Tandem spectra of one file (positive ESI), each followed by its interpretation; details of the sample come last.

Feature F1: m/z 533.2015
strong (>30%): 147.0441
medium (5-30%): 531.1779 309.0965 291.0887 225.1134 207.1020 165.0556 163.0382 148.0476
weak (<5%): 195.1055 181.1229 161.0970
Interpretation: Best ion formula, uncertain: C27H33O11+. Estimated probability 0.89. Observed at 3.9 min.
Peak assignments: 309.0965 C15H17O7+ | 207.1020 C12H15O3+ | 181.1229 C11H17O2+ | 165.0556 C9H9O3+ | 163.0382 C9H7O3+ | 147.0441 C9H7O2+

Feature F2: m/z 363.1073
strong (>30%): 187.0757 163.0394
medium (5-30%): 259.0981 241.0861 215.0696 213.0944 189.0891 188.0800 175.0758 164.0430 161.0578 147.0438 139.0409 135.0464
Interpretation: C18H19O8+; most likely C18H18O8 as [M+H]+. No structure assigned. Estimated probability 0.89. Observed at 4.0 min.
Peak assignments: 241.0861 C15H13O3+ | 215.0696 C13H11O3+ | 187.0757 C12H11O2+ | 175.0758 C11H11O2+ | 163.0394 C9H7O3+ | 147.0438 C9H7O2+

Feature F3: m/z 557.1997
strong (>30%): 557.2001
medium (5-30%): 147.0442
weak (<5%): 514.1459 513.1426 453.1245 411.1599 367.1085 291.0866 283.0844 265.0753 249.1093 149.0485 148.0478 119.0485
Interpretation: C27H34NaO11+; most likely C27H34O11 as [M+Na]+. No structure assigned. Estimated probability 0.72. Observed at 4.1 min.
Candidates for C27H34O11 [M+Na]+, with the chance of each: O=C(O)CC1CCC(=O)C1CC=CCCOC1OC(COC(=O)C=Cc2ccc(O)cc2)C(O)C(O)C1O (in silico) (0.14) | something else (0.86)
Peak assignments: 557.2001 C27H34NaO11+ (precursor) | 291.0866 C15H15O6+ | 147.0442 C9H7O2+ | 119.0485 C8H7O+

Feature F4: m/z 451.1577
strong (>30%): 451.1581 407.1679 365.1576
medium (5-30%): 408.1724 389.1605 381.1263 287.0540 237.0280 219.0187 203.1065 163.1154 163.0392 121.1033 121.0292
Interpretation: C20H28NaO10+; most likely C20H28O10 as [M+Na]+. No structure assigned. Estimated probability 0.88. Observed at 4.1 min.
Peak assignments: 451.1581 C20H28NaO10+ (precursor) | 407.1679 C19H28NaO8+ (loss of CO2) | 365.1576 C17H26NaO7+ (loss of C3H2O3) | 203.1065 C13H15O2+ | 163.0392 C9H7O3+ | 121.0292 C7H5O2+

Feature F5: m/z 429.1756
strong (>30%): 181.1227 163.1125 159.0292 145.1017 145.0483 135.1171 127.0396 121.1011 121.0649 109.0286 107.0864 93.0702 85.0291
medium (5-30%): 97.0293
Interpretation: C20H29O10+; most likely C20H28O10 as [M+H]+. No structure assigned. Estimated probability 0.85. Observed at 4.1 min.
Peak assignments: 181.1227 C11H17O2+ | 163.1125 C11H15O+ | 159.0292 C6H7O5+ | 145.1017 C11H13+ | 135.1171 C10H15+ | 127.0396 C6H7O3+ | 121.1011 C9H13+ | 121.0649 C8H9O+ | 109.0286 C6H5O2+ | 107.0864 C8H11+ | 97.0293 C5H5O2+ | 93.0702 C7H9+ | 85.0291 C4H5O2+

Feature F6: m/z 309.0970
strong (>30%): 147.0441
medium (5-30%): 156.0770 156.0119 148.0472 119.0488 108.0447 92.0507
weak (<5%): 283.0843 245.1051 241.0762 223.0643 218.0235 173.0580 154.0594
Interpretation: Best ion formula, uncertain: C15H17O7+. Estimated probability 0.82. Observed at 4.2 min.
Peak assignments: 147.0441 C9H7O2+ | 119.0488 C8H7O+

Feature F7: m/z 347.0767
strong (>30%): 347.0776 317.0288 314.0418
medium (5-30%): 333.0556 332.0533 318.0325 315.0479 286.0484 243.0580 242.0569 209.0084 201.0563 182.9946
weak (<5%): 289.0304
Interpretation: [M+H]+ of C17H14O8; probably COc1c(O)c(OC)c2oc(-c3ccc(O)c(O)c3)cc(=O)c2c1O or a near isomer. Likely class: Flavonoids. Estimated probability 0.89. Observed at 4.2 min.
Peak assignments: 347.0776 C17H15O8+ (precursor) | 332.0533 C16H12O8+• | 317.0288 C15H9O8+ (loss of C2H6) | 314.0418 C16H10O7+• | 242.0569 C14H10O4+• | 209.0084 C9H5O6+

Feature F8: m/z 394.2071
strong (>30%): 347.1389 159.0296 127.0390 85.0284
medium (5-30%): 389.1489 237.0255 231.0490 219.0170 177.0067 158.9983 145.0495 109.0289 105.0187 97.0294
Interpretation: Composition C17H32NO9+; not identified further. Estimated probability 0.96. Observed at 4.4 min.
Peak assignments: 159.0296 C6H7O5+ | 145.0495 C6H9O4+ | 127.0390 C6H7O3+ | 109.0289 C6H5O2+ | 105.0187 C3H5O4+ | 97.0294 C5H5O2+ | 85.0284 C4H5O2+

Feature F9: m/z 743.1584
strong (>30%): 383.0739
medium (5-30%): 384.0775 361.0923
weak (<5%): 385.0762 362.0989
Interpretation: Best ion formula, uncertain: C36H32NaO16+. Estimated probability 0.90. Observed at 4.6 min.
Peak assignments: 383.0739 C18H16NaO8+ | 361.0923 C18H17O8+

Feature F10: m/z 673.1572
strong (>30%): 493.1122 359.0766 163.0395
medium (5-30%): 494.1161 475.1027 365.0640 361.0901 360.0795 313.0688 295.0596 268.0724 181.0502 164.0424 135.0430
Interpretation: C35H29O14+; most likely C35H28O14 as [M+H]+. No structure assigned. A better scan would help confirm this. Estimated probability 0.72. Observed at 5.0 min.
Peak assignments: 493.1122 C26H21O10+ | 475.1027 C26H19O9+ | 359.0766 C18H15O8+ | 295.0596 C17H11O5+ | 181.0502 C9H9O4+ | 163.0395 C9H7O3+

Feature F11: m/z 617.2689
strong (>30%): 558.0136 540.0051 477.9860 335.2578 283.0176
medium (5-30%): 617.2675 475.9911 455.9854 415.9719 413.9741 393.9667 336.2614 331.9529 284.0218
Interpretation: Composition C27H47NaO12P+; not identified further. Much of the strong signal is not assigned to this ion. Observed at 5.9 min.

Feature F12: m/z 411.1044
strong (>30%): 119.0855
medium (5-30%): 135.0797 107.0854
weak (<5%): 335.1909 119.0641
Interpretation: Best ion formula, uncertain: C20H20NaO8+. Estimated probability 0.66. Observed at 6.0 min.
Peak assignments: 135.0797 C9H11O+ | 119.0855 C9H11+ | 107.0854 C8H11+

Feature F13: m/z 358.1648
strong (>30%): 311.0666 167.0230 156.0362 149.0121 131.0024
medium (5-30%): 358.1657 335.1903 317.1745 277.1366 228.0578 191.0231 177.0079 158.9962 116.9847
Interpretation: No annotation. Observed at 6.0 min.

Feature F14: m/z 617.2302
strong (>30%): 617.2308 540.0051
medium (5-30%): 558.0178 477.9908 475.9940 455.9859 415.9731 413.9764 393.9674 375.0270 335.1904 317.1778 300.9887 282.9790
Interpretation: Unknown. Observed at 6.1 min.

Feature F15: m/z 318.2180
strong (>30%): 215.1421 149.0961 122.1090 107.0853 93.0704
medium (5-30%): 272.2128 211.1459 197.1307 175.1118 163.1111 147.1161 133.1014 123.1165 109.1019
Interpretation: Neutral losses: CH2O2 to 272.2128. Candidate ion formulas, none certain: C18H28N3O2+ 0.63. Top candidate: [M+H]+ of C18H27N3O2. Assuming C18H28N3O2+: fragment formulas: 272.2128 C17H26N3+, 175.1118 C12H15O+, 163.1111 C11H15O+, 149.0961 C10H13O+, 147.1161 C11H15+, 133.1014 C10H13+, 123.1165 C9H15+, 109.1019 C8H13+, 107.0853 C8H11+, 93.0704 C7H9+. Observed at 6.5 min.

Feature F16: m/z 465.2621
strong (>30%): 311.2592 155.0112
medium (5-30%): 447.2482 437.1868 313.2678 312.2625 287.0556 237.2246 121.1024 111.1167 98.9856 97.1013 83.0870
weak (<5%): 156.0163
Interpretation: By mass alone: 111.1167 C8H15+, 97.1013 C7H13+. Observed at 6.6 min.

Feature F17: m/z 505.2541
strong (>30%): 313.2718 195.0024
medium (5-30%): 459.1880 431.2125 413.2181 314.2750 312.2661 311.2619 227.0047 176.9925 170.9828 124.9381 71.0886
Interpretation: A weak lead: LPG 16:1, C22H43O9P, [M+Na]+. This ion alone may not settle the call. Estimated probability 0.53. Observed at 6.8 min.
Peak assignments: 195.0024 C3H9NaO6P+ | 176.9925 C3H7NaO5P+ | 170.9828 C4H5NaO4P+

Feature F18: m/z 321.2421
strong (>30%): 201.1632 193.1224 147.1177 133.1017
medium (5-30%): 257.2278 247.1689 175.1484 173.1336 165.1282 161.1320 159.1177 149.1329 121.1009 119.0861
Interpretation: C20H33O3+; most likely C20H32O3 as [M+H]+. No structure assigned. Estimated probability 0.84. Observed at 6.8 min.
Peak assignments: 247.1689 C16H23O2+ (loss of C4H10O) | 201.1632 C15H21+ | 193.1224 C12H17O2+ | 175.1484 C13H19+ | 173.1336 C13H17+ | 165.1282 C11H17O+ | 161.1320 C12H17+ | 159.1177 C12H15+ | 149.1329 C11H17+ | 147.1177 C11H15+ | 133.1017 C10H13+ | 121.1009 C9H13+ | 119.0861 C9H11+

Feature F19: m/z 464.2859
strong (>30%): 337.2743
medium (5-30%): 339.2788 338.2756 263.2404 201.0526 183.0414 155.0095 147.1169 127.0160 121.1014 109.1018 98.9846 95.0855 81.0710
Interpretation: By mass alone: 147.1169 C11H15+, 121.1014 C9H13+, 109.1018 C8H13+, 95.0855 C7H11+. Observed at 7.3 min.

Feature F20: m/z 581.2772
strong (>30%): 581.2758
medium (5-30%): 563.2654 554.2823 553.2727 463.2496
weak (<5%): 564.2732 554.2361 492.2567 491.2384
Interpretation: C34H37N4O5+; most likely C34H36N4O5 as [M+H]+. No structure assigned. Observed at 8.6 min.

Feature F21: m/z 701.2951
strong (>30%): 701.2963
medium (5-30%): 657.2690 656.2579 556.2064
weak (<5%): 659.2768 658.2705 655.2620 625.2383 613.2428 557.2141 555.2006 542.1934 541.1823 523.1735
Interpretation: Best ion formula, uncertain: C39H42N4NaO7+. Likely class: Tetrapyrroles and derivatives. This ion alone may not settle the call. Estimated probability 0.69. Observed at 9.0 min.
Peak assignments: 701.2963 C39H42N4NaO7+ (precursor) | 555.2006 C32H28N4NaO4+ | 541.1823 C28H28N3NaO7+•

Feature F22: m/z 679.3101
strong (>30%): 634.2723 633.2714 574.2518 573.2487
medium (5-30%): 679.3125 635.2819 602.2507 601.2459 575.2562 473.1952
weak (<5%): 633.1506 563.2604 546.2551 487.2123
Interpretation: C39H43N4O7+; most likely C39H42N4O7 as [M+H]+. No structure assigned. Likely class: Tetrapyrroles and derivatives. Estimated probability 0.70. Observed at 9.1 min.
Peak assignments: 679.3125 C39H43N4O7+ (precursor) | 633.2714 C37H37N4O6+ (loss of C2H6O) | 601.2459 C36H33N4O5+ (loss of C3H10O2) | 573.2487 C35H33N4O4+ | 473.1952 C29H29O6+

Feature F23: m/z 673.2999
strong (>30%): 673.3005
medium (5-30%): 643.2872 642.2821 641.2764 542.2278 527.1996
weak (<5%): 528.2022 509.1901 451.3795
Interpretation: C38H42N4NaO6+; most likely C38H42N4O6 as [M+Na]+. No structure assigned. Likely class: Tetrapyrroles and derivatives. This ion alone may not settle the call. Estimated probability 0.90. Observed at 9.4 min.
Peak assignments: 673.3005 C38H42N4NaO6+ (precursor) | 642.2821 C37H39N4NaO5+• | 641.2764 C37H38N4NaO5+ (loss of CH4O)

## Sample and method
Source given for the study: food metagenome
Acquired on: maXis
Preparation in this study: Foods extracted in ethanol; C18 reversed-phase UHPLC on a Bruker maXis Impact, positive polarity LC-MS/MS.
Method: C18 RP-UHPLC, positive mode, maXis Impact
Material: food
Extract: ethanol
Dose: 10x dilution
Title: FOOD Project - Plate 1
